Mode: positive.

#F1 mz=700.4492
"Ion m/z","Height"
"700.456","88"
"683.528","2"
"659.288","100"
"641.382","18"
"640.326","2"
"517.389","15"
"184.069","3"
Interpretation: Tentative composition C35H68NNaO9P+. RT 3.2 min.

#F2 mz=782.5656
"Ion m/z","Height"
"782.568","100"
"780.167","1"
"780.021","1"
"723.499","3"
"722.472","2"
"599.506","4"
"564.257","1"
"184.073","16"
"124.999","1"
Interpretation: Tentative composition C44H81NO8P+. Likely class: Glycerophospholipids. Confidence 0.66. RT 3.3 min.
Peak formulas, by exact mass: 184.073: C5H15NO4P+ | 599.506: C39H67O4+ loss of C5H14NO4P | 723.499: C41H72O8P+ loss of C3H9N | 782.568: precursor

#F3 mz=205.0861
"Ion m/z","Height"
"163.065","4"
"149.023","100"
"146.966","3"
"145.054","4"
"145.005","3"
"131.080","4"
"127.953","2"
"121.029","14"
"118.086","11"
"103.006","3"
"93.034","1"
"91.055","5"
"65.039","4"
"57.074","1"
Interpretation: Likely Monobutyl phthalate, CCCCOC(=O)c1ccccc1C(=O)O or a close isomer (C12H14O4, [M+H-H2O]+). Likely class: Benzene and substituted derivatives. Confidence 0.84. RT 3.4 min.
Peak formulas, by exact mass: 91.055: C7H7+ loss of C5H6O3 | 121.029: C7H5O2+ loss of C5H8O | 149.023: C8H5O3+ loss of C4H8
Chance of each structure for C12H14O4 [M+H-H2O]+: Monobutyl phthalate, CCCCOC(=O)c1ccccc1C(=O)O, p=42% | something else, p=58%

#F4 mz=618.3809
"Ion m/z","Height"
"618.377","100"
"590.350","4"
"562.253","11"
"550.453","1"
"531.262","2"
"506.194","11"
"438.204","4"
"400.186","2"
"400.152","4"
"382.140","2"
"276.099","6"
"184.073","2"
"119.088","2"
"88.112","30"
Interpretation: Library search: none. No confident formula. Neutral losses: C2H4 to 590.350. By mass alone: 88.112 C5H14N+. RT 3.5 min.

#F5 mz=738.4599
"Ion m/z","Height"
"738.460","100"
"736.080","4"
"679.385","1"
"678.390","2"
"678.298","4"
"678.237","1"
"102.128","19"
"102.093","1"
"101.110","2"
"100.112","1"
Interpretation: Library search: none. No confident formula. By mass alone: 102.128 C6H16N+, 100.112 C6H14N+. RT 3.5 min.

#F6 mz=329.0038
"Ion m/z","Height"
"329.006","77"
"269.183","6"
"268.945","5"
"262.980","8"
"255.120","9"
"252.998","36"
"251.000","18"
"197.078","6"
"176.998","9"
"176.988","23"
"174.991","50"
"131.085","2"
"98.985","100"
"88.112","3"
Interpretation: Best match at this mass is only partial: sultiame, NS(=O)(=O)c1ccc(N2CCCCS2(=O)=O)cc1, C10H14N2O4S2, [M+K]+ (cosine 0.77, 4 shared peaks). No confident formula. RT 3.5 min.

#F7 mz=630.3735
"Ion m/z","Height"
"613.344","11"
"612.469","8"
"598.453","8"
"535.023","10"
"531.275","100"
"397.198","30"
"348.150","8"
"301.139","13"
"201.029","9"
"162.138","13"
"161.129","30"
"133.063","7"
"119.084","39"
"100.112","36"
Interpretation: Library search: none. No confident formula. Neutral losses: NH3 to 613.344. By mass alone: 100.112 C6H14N+. RT 3.6 min.

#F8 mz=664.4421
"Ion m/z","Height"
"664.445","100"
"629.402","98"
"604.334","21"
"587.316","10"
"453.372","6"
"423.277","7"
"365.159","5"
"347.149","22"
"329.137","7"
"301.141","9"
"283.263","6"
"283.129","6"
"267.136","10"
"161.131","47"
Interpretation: Tentative composition C37H62NO9+. Confidence 0.64. RT 3.6 min.
Peak formulas, by exact mass: 161.131: C12H17+ | 267.136: C18H19O2+ | 283.263: C18H35O2+ | 301.141: C18H21O4+ | 329.137: C19H21O5+ | 347.149: C19H23O6+ | 365.159: C19H25O7+ | 423.277: C24H39O6+ | 453.372: C31H49O2+ | 629.402: C37H57O8+ loss of H2O + NH3 | 664.445: precursor

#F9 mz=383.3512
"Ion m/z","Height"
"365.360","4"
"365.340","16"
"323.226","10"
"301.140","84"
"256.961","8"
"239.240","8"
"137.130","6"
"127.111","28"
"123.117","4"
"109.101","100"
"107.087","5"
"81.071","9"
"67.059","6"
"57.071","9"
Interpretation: Tentative composition C24H47O3+. Confidence 0.81. RT 3.7 min.
Peak formulas, by exact mass: 57.071: C4H9+ | 81.071: C6H9+ | 109.101: C8H13+ | 127.111: C8H15O+ | 365.340: C24H45O2+ loss of H2O
Chance of each structure for C24H46O3 [M+H]+: CCC=CCC(O)CCOC(=O)CCCCCCCCCCCCCCC (in silico), p=4% | 4-(oxolan-2-yl)butan-2-yl hexadecanoate, CCCCCCCCCCCCCCCC(=O)OC(C)CCC1CCCO1, p=4% | CCCCCCCCCCCCCCCC(=O)OC1CCC(C)OC1(C)C (in silico), p=3% | something else, p=89%

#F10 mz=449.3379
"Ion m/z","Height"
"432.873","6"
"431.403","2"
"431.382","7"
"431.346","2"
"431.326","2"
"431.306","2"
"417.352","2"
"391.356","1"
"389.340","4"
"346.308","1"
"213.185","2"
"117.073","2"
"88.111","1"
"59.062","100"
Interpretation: Tentative composition C26H45N2O4+. This scan alone may not settle the call. RT 3.7 min.

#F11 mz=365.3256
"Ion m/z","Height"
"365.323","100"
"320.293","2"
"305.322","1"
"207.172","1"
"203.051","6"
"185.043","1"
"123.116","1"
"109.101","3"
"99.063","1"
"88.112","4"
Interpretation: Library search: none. No confident formula. By mass alone: 109.101 C8H13+, 88.112 C5H14N+. RT 3.7 min.

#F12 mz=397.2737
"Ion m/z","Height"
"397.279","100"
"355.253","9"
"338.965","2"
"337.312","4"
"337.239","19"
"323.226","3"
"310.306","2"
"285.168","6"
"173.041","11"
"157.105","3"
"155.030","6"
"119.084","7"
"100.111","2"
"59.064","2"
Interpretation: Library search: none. No confident formula. By mass alone: 100.111 C6H14N+. RT 3.7 min.

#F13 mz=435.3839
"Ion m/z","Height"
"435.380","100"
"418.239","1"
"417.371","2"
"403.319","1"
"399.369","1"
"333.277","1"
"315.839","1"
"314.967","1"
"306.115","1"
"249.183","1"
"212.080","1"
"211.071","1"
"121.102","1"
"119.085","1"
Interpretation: Tentative composition C28H51O3+. RT 3.7 min.

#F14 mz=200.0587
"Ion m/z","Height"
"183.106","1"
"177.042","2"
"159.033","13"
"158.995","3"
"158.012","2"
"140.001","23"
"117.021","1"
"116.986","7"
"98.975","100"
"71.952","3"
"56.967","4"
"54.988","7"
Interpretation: Reads as calcium adduct ion (CaC7H14NO3+). Confidence 0.58. RT 3.7 min.

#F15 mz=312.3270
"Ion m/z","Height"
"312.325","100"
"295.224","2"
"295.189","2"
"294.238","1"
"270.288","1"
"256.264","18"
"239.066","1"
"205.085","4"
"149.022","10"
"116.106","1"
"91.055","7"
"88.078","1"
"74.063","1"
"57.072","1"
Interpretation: Tentative composition C20H42NO+. RT 3.7 min.

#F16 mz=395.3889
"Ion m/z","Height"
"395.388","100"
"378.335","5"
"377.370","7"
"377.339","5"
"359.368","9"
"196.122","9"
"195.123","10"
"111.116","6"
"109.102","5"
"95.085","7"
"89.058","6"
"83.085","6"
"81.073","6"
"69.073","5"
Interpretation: Tentative composition C26H51O2+. RT 3.8 min.

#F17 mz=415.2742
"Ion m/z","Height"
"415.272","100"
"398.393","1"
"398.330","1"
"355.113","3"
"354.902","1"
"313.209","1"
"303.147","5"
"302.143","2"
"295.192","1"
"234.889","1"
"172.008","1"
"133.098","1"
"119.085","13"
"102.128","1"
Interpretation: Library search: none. No confident formula. By mass alone: 102.128 C6H16N+. RT 3.8 min.

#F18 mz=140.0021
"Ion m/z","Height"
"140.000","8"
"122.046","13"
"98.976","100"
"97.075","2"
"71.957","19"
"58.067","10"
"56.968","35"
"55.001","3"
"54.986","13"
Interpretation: Likely inorganic or metal-containing ion. Confidence 0.80. RT 3.9 min.

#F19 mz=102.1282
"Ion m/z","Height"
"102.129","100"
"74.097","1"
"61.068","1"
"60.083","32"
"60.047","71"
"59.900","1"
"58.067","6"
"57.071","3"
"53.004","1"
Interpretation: Tentative composition C6H16N+. RT 3.9 min.

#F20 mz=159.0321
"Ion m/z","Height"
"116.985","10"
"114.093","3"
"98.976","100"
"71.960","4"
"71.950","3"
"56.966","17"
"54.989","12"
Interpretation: Likely inorganic or metal-containing ion. Confidence 0.80. RT 3.9 min.

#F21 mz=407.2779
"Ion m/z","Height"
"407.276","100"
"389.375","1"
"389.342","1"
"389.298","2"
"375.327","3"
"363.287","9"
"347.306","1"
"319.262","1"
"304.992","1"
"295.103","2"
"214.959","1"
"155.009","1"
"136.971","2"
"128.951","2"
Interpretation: Tentative composition C22H40NaO5+. This scan alone may not settle the call. RT 4.0 min.

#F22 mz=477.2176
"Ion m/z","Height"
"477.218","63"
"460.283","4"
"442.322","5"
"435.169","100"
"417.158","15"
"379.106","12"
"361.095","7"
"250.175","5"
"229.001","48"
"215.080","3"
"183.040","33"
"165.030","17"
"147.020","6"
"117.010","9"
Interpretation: Tentative composition C22H39O7P2+. Confidence 0.74. RT 4.0 min.
Peak formulas, by exact mass: 147.020: C5H8O3P+ | 165.030: C5H10O4P+ | 229.001: C5H11O6P2+ | 361.095: C15H23O6P2+ loss of C7H16O | 379.106: C15H25O7P2+ loss of C7H14 | 417.158: C19H31O6P2+ loss of C3H8O | 435.169: C19H33O7P2+ loss of C3H6 | 477.218: precursor

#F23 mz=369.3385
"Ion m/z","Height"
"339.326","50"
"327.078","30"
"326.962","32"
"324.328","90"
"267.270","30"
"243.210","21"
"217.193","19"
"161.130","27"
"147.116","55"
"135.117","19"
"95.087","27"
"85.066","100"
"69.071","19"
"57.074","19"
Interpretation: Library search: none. No confident formula. By mass alone: 135.117 C10H15+, 95.087 C7H11+, 85.066 C5H9O+. RT 4.0 min.

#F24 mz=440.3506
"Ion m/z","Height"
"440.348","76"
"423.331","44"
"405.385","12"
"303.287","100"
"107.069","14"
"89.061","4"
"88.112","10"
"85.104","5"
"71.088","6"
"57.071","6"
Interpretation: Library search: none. No confident formula. By mass alone: 88.112 C5H14N+, 57.071 C4H9+. RT 4.1 min.

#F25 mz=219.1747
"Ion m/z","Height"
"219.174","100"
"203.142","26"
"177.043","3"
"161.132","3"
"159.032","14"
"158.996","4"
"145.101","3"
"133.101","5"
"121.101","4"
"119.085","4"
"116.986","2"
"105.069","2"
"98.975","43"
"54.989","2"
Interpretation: The ion is C15H23O+. RT 4.1 min.

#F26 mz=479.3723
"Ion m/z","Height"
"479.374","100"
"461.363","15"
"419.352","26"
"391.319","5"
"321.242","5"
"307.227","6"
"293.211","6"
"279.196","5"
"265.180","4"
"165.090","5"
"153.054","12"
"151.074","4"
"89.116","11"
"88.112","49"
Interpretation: Tentative composition C29H51O5+. The call may need more than this one scan. Confidence 0.53. RT 4.2 min.
Peak formulas, by exact mass: 151.074: C9H11O2+ | 153.054: C8H9O3+ | 165.090: C10H13O2+ | 265.180: C16H25O3+ | 279.196: C17H27O3+ | 293.211: C18H29O3+ loss of C11H22O2 | 307.227: C19H31O3+ loss of C10H20O2 | 321.242: C20H33O3+ loss of C9H18O2 | 391.319: C25H43O3+ loss of C4H8O2 | 419.352: C27H47O3+ loss of C2H4O2 | 461.363: C29H49O4+ loss of H2O | 479.374: precursor

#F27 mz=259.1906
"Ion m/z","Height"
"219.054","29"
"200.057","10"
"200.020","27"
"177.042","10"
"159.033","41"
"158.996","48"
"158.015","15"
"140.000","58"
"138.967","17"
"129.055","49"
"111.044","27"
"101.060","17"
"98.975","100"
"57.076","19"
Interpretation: C14H27O4+; most likely C14H26O4 as [M+H]+. No structure assigned. Much of the strong signal is not assigned to this ion. RT 4.2 min.

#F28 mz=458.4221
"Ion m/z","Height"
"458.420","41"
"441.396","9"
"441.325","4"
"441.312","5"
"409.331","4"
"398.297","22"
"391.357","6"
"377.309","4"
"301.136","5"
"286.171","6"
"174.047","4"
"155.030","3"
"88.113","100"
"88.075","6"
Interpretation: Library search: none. Candidate ion formulas, none certain: C27H56NO4+ 0.72. Assuming C27H56NO4+: main product ions: 441.396 C27H53O4+, 391.357 C26H47O2+. RT 4.2 min.

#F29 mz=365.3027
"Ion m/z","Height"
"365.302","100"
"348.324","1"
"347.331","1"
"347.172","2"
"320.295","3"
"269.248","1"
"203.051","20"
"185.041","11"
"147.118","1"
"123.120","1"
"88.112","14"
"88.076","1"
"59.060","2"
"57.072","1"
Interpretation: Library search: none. No confident formula. By mass alone: 147.118 C11H15+, 88.112 C5H14N+, 88.076 C4H10NO+, 59.060 C2H7N2+. RT 4.3 min.

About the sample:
Species: Homo sapiens
Preparation in this study: Serum lipid extraction.
Method: LC-QTOF positive mode
Clinical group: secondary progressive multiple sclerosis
Material: serum
Project: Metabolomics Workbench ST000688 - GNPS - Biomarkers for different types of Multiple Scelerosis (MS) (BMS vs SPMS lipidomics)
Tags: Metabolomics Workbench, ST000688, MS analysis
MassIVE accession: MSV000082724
